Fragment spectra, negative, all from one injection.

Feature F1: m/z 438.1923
abundant, above 20% of base peak: m/z 175.028 [C9H5NO3-•], 176.035 [C9H6NO3-], 369.122 [C20H19NO6-•]
Best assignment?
C25H28NO6-; most likely C25H29NO6 as [M-H]-. No structure assigned. Estimated probability 0.78.

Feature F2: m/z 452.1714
abundant, above 20% of base peak: m/z 175.027 [C9H5NO3-•], 176.035 [C9H6NO3-], 365.090 [C20H15NO6-•], 383.101 [C20H17NO7-•]
What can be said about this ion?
Best ion formula, uncertain: C25H26NO7-. Estimated probability 0.72.
Chance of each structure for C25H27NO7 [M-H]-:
- 0.14 Erinacerin L, COC(=O)CC=C(C)CCc1c(O)cc2c(c1O)CN(C(Cc1ccccc1)C(=O)O)C2=O
- 0.86 none of these

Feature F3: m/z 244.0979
abundant, above 20% of base peak: m/z 61.988, 189.043 [C10H7NO3-•], 244.098 [precursor]
Annotation?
Composition C14H14NO3-; not identified further. A better scan would help confirm this. Estimated probability 0.97.

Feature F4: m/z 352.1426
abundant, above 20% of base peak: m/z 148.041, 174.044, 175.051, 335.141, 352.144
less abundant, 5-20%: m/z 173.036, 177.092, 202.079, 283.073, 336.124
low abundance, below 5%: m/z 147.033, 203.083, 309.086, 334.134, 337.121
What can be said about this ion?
Formula candidates: C17H23ClN3O3- (93% of fragment height).

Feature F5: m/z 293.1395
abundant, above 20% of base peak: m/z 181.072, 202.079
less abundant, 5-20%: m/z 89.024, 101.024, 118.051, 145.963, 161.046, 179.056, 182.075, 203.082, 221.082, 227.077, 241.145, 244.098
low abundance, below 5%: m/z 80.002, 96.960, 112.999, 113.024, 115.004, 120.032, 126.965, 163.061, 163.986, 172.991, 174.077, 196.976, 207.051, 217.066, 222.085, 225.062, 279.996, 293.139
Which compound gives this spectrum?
C16H21O5-; most likely C16H22O5 as [M-H]-. No structure assigned. Much of the strong signal is not assigned to this ion.

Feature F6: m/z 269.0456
abundant, above 20% of base peak: m/z 269.044 [precursor]
less abundant, 5-20%: m/z 202.079, 225.056 [C14H9O3- (loss of CO2)]
Best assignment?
[M-H]- of C15H10O5; best candidate, uncertain: Emodin, Cc1cc(O)c2c(c1)C(=O)c1cc(O)cc(O)c1C2=O. Estimated probability 0.54.
Chance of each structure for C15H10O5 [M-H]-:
- 0.54 Emodin, Cc1cc(O)c2c(c1)C(=O)c1cc(O)cc(O)c1C2=O
- 0.07 Rheinanthrone, O=C(O)c1cc(O)c2c(c1)Cc1cccc(O)c1C2=O
- 0.03 6,8-dihydroxy-3-(4-hydroxyphenyl)isochromen-1-one, O=c1oc(-c2ccc(O)cc2)cc2cc(O)cc(O)c12
- 0.03 Cc1cc(O)c2c(c1)oc1cc(O)c3c(c12)COC3=O
- 0.33 none of these

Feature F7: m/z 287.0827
abundant, above 20% of base peak: m/z 260.072 [C17H10NO2- (loss of HCN)], 287.083 [precursor]
less abundant, 5-20%: m/z 202.079
low abundance, below 5%: m/z 227.165
Annotation?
[M-H]- of C18H12N2O2; best candidate, uncertain: Xantocillin, [C-]#[N+]C(=Cc1ccc(O)cc1)C(=Cc1ccc(O)cc1)[N+]#[C-]. Estimated probability 0.56.
Chance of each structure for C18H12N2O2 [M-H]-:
- 0.56 Xantocillin, [C-]#[N+]C(=Cc1ccc(O)cc1)C(=Cc1ccc(O)cc1)[N+]#[C-]
- 0.21 Epurpurin C, N#CC(=Cc1ccc(O)cc1)C(C#N)=Cc1ccc(O)cc1
- 0.23 none of these

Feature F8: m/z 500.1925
abundant, above 20% of base peak: m/z 175.027 [C9H5NO3-•], 202.079
less abundant, 5-20%: m/z 368.113 [C20H18NO6- (loss of C6H12O3)]
Which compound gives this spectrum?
Best ion formula, uncertain: C26H30NO9-. This ion alone may not settle the call. Estimated probability 0.78.

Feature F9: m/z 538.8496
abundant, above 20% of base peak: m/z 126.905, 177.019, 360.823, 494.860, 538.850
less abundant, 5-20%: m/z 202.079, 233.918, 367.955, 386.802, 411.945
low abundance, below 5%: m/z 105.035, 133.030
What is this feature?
Likely inorganic or metal-containing ion. Estimated probability 0.80.

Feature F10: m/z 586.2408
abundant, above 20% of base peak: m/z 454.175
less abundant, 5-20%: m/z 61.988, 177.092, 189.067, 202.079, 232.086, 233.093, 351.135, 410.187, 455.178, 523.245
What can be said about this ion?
Formula candidates: C29H36N3O10- (94% of fragment height). The first would be C29H37N3O10 as [M-H]-. Under C29H36N3O10-: peaks explained: 410.187 C26H24N3O2-, 351.135 C20H19N2O4-, 233.093 C12H13N2O3-, 189.067 C10H9N2O2-, 177.092 C11H13O2-.

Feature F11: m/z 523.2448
abundant, above 20% of base peak: m/z 202.079, 233.093 [C12H13N2O3-], 410.186, 454.174 [C24H26N2O7-•]
less abundant, 5-20%: m/z 177.092 [C11H13O2-], 189.067 [C10H9N2O2-], 232.085, 311.172, 351.135 [C20H19N2O4- (loss of C9H16O3)], 417.215, 455.177
low abundance, below 5%: m/z 121.030, 172.109, 175.077 [C11H11O2-], 176.084, 188.059, 203.083, 215.082 [C12H11N2O2-], 301.155, 345.147, 366.157, 392.177
Which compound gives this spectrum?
Best ion formula, uncertain: C29H35N2O7-. Estimated probability 0.64.

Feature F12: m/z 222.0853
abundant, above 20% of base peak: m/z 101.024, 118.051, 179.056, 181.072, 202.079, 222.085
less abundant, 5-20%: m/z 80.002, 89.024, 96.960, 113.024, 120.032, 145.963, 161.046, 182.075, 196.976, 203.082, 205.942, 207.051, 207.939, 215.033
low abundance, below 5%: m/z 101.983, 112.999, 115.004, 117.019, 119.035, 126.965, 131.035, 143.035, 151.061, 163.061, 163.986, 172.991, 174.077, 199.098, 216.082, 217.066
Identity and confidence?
Composition C12H13O4-; not identified further. What was isolated is the M+1 isotope of that ion.

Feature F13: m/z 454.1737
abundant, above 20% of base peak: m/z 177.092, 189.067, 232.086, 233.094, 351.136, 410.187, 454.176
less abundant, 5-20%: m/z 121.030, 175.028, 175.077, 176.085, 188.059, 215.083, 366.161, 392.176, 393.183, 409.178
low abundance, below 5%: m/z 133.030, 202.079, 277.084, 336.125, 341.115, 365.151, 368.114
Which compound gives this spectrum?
Likely metal adduct ion. Estimated probability 0.53.

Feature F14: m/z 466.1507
abundant, above 20% of base peak: m/z 466.151 [precursor]
less abundant, 5-20%: m/z 123.045 [C7H7O2-], 328.083 [C17H14NO6- (loss of C8H10O2)], 342.098 [C18H16NO6- (loss of C7H8O2)]
Which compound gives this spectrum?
Best ion formula, uncertain: C25H24NO8-. Estimated probability 0.62.

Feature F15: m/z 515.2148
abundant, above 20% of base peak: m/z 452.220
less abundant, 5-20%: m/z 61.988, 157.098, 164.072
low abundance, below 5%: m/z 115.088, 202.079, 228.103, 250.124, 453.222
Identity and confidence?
By mass alone: 157.098 C7H13N2O2-. Formula candidates: C25H31N4O8- (92% of fragment height).

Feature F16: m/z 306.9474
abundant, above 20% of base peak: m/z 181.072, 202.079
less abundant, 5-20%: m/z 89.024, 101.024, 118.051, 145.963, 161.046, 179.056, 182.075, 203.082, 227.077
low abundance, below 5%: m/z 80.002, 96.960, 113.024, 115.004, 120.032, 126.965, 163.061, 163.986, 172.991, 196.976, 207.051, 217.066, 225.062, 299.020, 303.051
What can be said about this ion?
By mass alone: 101.024 C4H5O3-, 89.024 C3H5O3-.
